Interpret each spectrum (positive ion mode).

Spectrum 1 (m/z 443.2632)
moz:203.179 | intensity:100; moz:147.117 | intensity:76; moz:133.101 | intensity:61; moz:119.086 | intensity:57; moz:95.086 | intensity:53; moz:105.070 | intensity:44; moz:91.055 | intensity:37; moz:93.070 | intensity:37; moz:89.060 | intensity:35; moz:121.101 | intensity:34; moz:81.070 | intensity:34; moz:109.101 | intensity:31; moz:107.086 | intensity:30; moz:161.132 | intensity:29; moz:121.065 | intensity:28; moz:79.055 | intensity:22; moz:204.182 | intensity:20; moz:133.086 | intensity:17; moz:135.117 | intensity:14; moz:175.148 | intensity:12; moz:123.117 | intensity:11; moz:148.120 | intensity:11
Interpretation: C23H39O8+; most likely C23H38O8 as [M+H]+. No structure assigned. (p = 0.75). tR 312 s.
Candidates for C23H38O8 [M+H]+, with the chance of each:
  Cochliobolin E, CC(=O)OCC1C2C(COC3OC(CO)C(O)C(O)C3O)=C(C)C1(C)CCC2C(C)C 20%
  something else 80%
Peak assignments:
  79.055 C6H7+
  81.070 C6H9+
  89.060 C4H9O2+
  91.055 C7H7+
  93.070 C7H9+
  95.086 C7H11+
  105.070 C8H9+
  107.086 C8H11+
  109.101 C8H13+
  119.086 C9H11+
  121.065 C8H9O+
  121.101 C9H13+
  123.117 C9H15+
  133.086 C6H13O3+
  133.101 C10H13+
  135.117 C10H15+
  147.117 C11H15+
  161.132 C12H17+
  175.148 C13H19+
  203.179 C15H23+

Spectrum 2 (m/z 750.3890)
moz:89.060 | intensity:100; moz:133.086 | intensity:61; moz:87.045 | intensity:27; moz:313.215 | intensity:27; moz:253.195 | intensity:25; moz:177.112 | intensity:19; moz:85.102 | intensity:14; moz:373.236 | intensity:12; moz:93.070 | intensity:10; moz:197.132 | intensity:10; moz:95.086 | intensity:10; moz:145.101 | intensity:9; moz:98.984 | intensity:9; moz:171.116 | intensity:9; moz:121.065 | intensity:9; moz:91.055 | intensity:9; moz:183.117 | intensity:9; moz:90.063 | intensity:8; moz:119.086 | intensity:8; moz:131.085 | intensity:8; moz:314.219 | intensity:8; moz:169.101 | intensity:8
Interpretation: Ranked ion formulas (unconfirmed): C35H60NO16+ 0.73. If right, neutral C35H56O16, [M+NH4]+. Assuming C35H60NO16+: fragment formulas: 373.236 C23H33O4+, 313.215 C21H29O2+, 253.195 C19H25+, 197.132 C15H17+, 183.117 C14H15+, 177.112 C8H17O4+, 171.116 C13H15+, 169.101 C13H13+, 145.101 C11H13+, 133.086 C6H13O3+, 131.085 C10H11+, 121.065 C8H9O+, 119.086 C9H11+, 95.086 C7H11+, 93.070 C7H9+, 91.055 C7H7+, 89.060 C4H9O2+, 87.045 C4H7O2+, 85.102 C6H13+. tR 307 s.

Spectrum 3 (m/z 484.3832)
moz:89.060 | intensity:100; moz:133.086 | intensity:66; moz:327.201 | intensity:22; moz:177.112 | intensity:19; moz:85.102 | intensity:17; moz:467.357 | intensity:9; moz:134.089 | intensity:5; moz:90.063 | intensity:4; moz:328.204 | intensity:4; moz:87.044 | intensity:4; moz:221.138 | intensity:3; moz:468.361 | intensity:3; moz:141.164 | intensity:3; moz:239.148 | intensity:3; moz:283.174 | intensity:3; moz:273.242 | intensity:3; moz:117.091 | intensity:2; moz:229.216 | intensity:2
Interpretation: Tentatively CCCCCCCCCCOCCOCCOCCOCCOCCOCCOCCO or a related isomer (C24H50O8, [M+NH4]+). Class: Organooxygen compounds. (p = 0.65). tR 310 s.
Candidates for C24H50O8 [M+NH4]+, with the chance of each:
  CCCCCCCCCCOCCOCCOCCOCCOCCOCCOCCO 65%
  something else 35%
Peak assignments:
  85.102 C6H13+
  89.060 C4H9O2+
  133.086 C6H13O3+
  177.112 C8H17O4+
  327.201 C14H31O8+
  467.357 C24H51O8+ (NH3 lost)

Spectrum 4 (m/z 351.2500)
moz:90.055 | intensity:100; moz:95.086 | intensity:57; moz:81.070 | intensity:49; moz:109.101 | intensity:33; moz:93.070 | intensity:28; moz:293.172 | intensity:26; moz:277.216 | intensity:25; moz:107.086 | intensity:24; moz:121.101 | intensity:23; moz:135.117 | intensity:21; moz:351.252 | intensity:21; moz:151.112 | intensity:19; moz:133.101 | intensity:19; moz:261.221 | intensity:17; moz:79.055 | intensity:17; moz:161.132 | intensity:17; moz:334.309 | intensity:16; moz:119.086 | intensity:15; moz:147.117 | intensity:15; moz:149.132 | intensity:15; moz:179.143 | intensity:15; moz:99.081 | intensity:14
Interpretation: C19H36NaO4+; most likely C19H36O4 as [M+Na]+. No structure assigned. (p = 0.75). tR 306 s.
Peak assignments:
  79.055 C6H7+
  81.070 C6H9+
  93.070 C7H9+
  95.086 C7H11+
  99.081 C6H11O+
  107.086 C8H11+
  109.101 C8H13+
  119.086 C9H11+
  121.101 C9H13+
  133.101 C10H13+
  135.117 C10H15+
  147.117 C11H15+
  149.132 C11H17+
  151.112 C10H15O+
  161.132 C12H17+
  179.143 C12H19O+
  261.221 C18H29O+ (CH7NaO3 lost)
  293.172 C15H26NaO4+ (C4H10 lost)
  351.252 C19H36NaO4+ precursor

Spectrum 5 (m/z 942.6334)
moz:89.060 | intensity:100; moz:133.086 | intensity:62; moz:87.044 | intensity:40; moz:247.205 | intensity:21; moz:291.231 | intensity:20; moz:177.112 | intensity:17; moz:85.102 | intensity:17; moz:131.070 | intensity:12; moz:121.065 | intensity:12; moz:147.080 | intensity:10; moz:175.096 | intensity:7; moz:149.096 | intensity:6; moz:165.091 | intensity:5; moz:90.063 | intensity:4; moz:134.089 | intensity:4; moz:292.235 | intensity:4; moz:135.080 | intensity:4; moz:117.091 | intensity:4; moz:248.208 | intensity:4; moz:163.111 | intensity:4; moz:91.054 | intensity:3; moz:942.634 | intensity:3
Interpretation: Tentatively CCCCCCCCCc1ccc(OCCOCCOCCOCCOCCOCCOCCOCCOCCOCCOCCOCCOCCOCCOCCOCCO)cc1 or a related isomer (C47H88O17, [M+NH4]+). (p = 0.51). tR 318 s.
Candidates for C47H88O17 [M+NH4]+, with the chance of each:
  CCCCCCCCCc1ccc(OCCOCCOCCOCCOCCOCCOCCOCCOCCOCCOCCOCCOCCOCCOCCOCCO)cc1 22%
  something else 78%
Peak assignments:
  85.102 C6H13+
  87.044 C4H7O2+
  89.060 C4H9O2+
  121.065 C8H9O+
  131.070 C6H11O3+
  133.086 C6H13O3+
  147.080 C10H11O+
  149.096 C10H13O+
  165.091 C10H13O2+
  175.096 C8H15O4+
  177.112 C8H17O4+
  247.205 C17H27O+
  291.231 C19H31O2+
  942.634 C47H92NO17+ precursor

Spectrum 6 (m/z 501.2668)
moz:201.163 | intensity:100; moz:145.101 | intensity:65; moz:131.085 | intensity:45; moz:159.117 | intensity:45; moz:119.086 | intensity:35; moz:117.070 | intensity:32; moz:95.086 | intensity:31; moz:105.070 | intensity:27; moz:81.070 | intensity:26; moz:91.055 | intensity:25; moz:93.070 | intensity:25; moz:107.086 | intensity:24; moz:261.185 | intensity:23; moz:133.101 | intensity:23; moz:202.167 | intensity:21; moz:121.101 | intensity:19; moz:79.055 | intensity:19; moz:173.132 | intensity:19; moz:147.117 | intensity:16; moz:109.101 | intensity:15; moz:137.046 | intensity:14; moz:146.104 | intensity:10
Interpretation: Ion formula probably C25H41O10+. (p = 0.59). tR 301 s.
Peak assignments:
  79.055 C6H7+
  81.070 C6H9+
  91.055 C7H7+
  93.070 C7H9+
  95.086 C7H11+
  105.070 C8H9+
  107.086 C8H11+
  109.101 C8H13+
  117.070 C9H9+
  119.086 C9H11+
  121.101 C9H13+
  131.085 C10H11+
  133.101 C10H13+
  145.101 C11H13+
  147.117 C11H15+
  159.117 C12H15+
  173.132 C13H17+
  201.163 C15H21+
  261.185 C17H25O2+

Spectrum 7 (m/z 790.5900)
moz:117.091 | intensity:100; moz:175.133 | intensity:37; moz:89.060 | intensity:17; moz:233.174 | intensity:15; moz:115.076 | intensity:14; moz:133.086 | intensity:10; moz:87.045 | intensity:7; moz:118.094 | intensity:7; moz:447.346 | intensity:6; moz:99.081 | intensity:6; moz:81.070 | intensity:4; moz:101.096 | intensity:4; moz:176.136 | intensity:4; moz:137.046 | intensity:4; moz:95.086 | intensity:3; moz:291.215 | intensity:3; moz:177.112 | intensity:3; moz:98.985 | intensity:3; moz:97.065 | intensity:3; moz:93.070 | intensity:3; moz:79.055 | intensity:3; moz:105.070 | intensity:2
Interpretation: Likely CC(O)COC(C)COC(C)COC(C)COC(C)COC(C)COC(C)COC(C)COC(C)COC(C)COC(C)COC(C)COC(C)CO (C39H80O14, [M+NH4]+). Class: Organooxygen compounds. (p = 0.73). tR 304 s.
Candidates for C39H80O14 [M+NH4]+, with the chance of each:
  CC(O)COC(C)COC(C)COC(C)COC(C)COC(C)COC(C)COC(C)COC(C)COC(C)COC(C)COC(C)COC(C)CO 73%
  something else 27%
Peak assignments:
  81.070 C6H9+
  87.045 C4H7O2+
  89.060 C4H9O2+
  99.081 C6H11O+
  101.096 C6H13O+
  115.076 C6H11O2+
  117.091 C6H13O2+
  133.086 C6H13O3+
  175.133 C9H19O3+
  233.174 C12H25O4+

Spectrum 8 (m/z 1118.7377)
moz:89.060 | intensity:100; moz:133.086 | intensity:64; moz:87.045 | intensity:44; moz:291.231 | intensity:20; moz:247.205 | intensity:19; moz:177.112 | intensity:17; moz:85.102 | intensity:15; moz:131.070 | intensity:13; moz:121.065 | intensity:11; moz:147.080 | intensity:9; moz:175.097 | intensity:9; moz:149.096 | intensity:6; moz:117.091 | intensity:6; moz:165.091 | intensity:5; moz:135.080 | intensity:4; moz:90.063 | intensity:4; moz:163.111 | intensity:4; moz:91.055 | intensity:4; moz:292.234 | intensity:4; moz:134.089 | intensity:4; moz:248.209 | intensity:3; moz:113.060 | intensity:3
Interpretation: By mass alone: 89.060 C4H9O2+, 87.045 C4H7O2+, 85.102 C6H13+. tR 316 s.

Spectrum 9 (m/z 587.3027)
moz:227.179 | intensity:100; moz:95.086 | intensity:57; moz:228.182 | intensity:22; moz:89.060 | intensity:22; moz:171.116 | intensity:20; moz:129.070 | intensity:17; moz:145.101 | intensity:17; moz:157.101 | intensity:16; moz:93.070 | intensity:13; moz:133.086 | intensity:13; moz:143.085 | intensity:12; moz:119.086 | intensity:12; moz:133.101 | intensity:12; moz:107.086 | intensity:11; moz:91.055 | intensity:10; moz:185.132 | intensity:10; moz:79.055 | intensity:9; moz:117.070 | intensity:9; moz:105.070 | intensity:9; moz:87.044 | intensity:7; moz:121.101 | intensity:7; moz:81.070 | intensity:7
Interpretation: Ranked ion formulas (unconfirmed): C29H47O12+ 0.11. By mass alone: 171.116 C13H15+, 157.101 C12H13+, 145.101 C11H13+, 143.085 C11H11+, 133.101 C10H13+, 129.070 C10H9+, 121.101 C9H13+, 119.086 C9H11+, 117.070 C9H9+, 107.086 C8H11+, 105.070 C8H9+, 95.086 C7H11+, 93.070 C7H9+, 91.055 C7H7+, 89.060 C4H9O2+, 87.044 C4H7O2+, 81.070 C6H9+, 79.055 C6H7+. tR 308 s.

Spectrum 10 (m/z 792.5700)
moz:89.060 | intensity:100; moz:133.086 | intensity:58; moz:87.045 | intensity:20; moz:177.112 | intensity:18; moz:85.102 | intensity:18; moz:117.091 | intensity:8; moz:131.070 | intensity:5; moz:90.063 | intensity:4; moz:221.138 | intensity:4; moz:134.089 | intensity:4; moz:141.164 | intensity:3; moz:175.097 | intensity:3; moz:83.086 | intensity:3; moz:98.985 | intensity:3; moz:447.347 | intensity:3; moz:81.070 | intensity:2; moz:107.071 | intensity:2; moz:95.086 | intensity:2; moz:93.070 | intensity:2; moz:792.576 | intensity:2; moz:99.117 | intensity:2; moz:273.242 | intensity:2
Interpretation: Tentatively CCCCCCCCCCOCCOCCOCCOCCOCCOCCOCCOCCOCCOCCOCCOCCOCCOCCO or a related isomer (C38H78O15, [M+NH4]+). Class: Organooxygen compounds. (p = 0.68). tR 308 s.
Candidates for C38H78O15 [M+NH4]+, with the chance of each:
  CCCCCCCCCCOCCOCCOCCOCCOCCOCCOCCOCCOCCOCCOCCOCCOCCOCCO 68%
  something else 32%
Peak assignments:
  85.102 C6H13+
  87.045 C4H7O2+
  89.060 C4H9O2+
  117.091 C6H13O2+
  131.070 C6H11O3+
  133.086 C6H13O3+
  177.112 C8H17O4+
  792.576 C38H82NO15+ precursor

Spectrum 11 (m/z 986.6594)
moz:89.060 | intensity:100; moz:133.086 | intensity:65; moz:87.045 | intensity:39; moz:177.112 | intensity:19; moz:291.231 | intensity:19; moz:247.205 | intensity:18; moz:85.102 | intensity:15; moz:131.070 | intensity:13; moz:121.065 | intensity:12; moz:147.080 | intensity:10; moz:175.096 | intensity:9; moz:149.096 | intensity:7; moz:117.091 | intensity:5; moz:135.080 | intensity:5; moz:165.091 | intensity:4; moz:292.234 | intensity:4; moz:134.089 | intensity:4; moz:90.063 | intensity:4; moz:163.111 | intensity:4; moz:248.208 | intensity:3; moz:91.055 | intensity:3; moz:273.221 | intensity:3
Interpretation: [M+NH4]+ of C49H92O18; best candidate, uncertain: CCCCCCCCCc1ccc(OCCOCCOCCOCCOCCOCCOCCOCCOCCOCCOCCOCCOCCOCCOCCOCCOCCO)cc1. (p = 0.60). tR 318 s.
Candidates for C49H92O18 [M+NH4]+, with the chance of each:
  CCCCCCCCCc1ccc(OCCOCCOCCOCCOCCOCCOCCOCCOCCOCCOCCOCCOCCOCCOCCOCCOCCO)cc1 60%
  something else 40%
Peak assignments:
  85.102 C6H13+
  87.045 C4H7O2+
  89.060 C4H9O2+
  117.091 C6H13O2+
  121.065 C8H9O+
  131.070 C6H11O3+
  133.086 C6H13O3+
  135.080 C9H11O+
  147.080 C10H11O+
  149.096 C10H13O+
  165.091 C10H13O2+
  175.096 C8H15O4+
  177.112 C8H17O4+
  247.205 C17H27O+
  291.231 C19H31O2+

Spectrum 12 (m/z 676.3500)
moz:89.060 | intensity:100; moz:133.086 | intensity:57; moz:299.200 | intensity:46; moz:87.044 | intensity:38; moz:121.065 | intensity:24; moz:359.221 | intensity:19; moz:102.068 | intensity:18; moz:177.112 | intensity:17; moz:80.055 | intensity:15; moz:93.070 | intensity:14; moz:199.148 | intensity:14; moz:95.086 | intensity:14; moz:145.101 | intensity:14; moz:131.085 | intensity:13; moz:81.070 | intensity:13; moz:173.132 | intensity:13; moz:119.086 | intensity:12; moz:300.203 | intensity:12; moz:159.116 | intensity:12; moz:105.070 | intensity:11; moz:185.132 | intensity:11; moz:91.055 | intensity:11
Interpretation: Ranked ion formulas (unconfirmed): C32H54NO14+ 0.10. By mass alone: 173.132 C13H17+, 159.116 C12H15+, 145.101 C11H13+, 131.085 C10H11+, 119.086 C9H11+, 105.070 C8H9+, 95.086 C7H11+, 93.070 C7H9+, 91.055 C7H7+, 89.060 C4H9O2+, 87.044 C4H7O2+, 81.070 C6H9+. tR 307 s.

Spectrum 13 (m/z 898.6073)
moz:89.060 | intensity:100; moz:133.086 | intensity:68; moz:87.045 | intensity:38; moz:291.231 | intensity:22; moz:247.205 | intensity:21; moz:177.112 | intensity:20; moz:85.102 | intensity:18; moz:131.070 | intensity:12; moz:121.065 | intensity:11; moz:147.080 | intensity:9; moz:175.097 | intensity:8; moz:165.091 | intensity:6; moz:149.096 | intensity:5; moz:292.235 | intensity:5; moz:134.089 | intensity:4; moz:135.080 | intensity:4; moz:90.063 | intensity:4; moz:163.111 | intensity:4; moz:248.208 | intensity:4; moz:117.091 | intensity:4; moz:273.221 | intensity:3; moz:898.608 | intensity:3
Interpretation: Tentatively CCCCCCCCCc1ccc(OCCOCCOCCOCCOCCOCCOCCOCCOCCOCCOCCOCCOCCOCCOCCO)cc1 or a related isomer (C45H84O16, [M+NH4]+). (p = 0.52). tR 318 s.
Candidates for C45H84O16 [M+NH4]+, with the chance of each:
  CCCCCCCCCc1ccc(OCCOCCOCCOCCOCCOCCOCCOCCOCCOCCOCCOCCOCCOCCOCCO)cc1 39%
  CCC(C)CCC(CC)c1ccc(OCCOCCOCCOCCOCCOCCOCCOCCOCCOCCOCCOCCOCCOCCOCCO)cc1 4%
  something else 57%
Peak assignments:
  85.102 C6H13+
  87.045 C4H7O2+
  89.060 C4H9O2+
  121.065 C8H9O+
  131.070 C6H11O3+
  133.086 C6H13O3+
  135.080 C9H11O+
  147.080 C10H11O+
  149.096 C10H13O+
  165.091 C10H13O2+
  175.097 C8H15O4+
  177.112 C8H17O4+
  247.205 C17H27O+
  291.231 C19H31O2+
  898.608 C45H88NO16+ precursor

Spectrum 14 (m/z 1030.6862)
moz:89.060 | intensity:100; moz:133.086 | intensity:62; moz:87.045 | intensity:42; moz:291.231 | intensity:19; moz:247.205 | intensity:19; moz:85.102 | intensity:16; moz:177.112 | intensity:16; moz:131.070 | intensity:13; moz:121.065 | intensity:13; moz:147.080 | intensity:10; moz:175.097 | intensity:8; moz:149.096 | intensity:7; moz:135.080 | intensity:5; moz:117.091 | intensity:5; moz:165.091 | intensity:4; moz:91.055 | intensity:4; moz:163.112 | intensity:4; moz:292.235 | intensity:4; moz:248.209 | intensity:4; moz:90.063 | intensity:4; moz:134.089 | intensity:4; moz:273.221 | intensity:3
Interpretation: Likely CCCCCCCCCc1ccc(OCCOCCOCCOCCOCCOCCOCCOCCOCCOCCOCCOCCOCCOCCOCCOCCOCCOCCO)cc1 (C51H96O19, [M+NH4]+). (p = 0.74). tR 317 s.
Candidates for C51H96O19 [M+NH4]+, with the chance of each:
  CCCCCCCCCc1ccc(OCCOCCOCCOCCOCCOCCOCCOCCOCCOCCOCCOCCOCCOCCOCCOCCOCCOCCO)cc1 74%
  something else 26%
Peak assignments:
  85.102 C6H13+
  87.045 C4H7O2+
  89.060 C4H9O2+
  91.055 C7H7+ benzyl/tropylium
  117.091 C6H13O2+
  121.065 C8H9O+
  131.070 C6H11O3+
  133.086 C6H13O3+
  135.080 C9H11O+
  147.080 C10H11O+
  149.096 C10H13O+
  165.091 C10H13O2+
  175.097 C8H15O4+
  177.112 C8H17O4+
  247.205 C17H27O+
  291.231 C19H31O2+

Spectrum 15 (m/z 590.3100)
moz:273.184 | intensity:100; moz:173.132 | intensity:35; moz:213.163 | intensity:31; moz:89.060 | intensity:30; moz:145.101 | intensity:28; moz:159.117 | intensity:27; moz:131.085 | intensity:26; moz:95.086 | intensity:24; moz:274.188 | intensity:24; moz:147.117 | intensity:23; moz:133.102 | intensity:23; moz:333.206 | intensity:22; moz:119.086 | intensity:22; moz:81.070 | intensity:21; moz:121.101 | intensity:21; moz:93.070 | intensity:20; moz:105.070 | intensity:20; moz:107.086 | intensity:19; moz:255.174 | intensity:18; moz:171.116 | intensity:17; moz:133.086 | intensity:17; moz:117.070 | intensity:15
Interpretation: Ranked ion formulas (unconfirmed): C35H44NO7+ 0.41. By mass alone: 173.132 C13H17+, 171.116 C13H15+, 159.117 C12H15+, 147.117 C11H15+, 145.101 C11H13+, 133.102 C10H13+, 133.086 C6H13O3+, 131.085 C10H11+, 121.101 C9H13+, 119.086 C9H11+, 117.070 C9H9+, 107.086 C8H11+, 105.070 C8H9+, 95.086 C7H11+, 93.070 C7H9+, 89.060 C4H9O2+, 81.070 C6H9+. tR 303 s.

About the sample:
Source: Homo sapiens
Instrument: Q Exactive
Preparation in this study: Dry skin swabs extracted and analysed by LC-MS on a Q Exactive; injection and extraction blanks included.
This injection: material: skin swab, left hip (dry swab); clinical group: post rupture; time: 16 days since placement
Project: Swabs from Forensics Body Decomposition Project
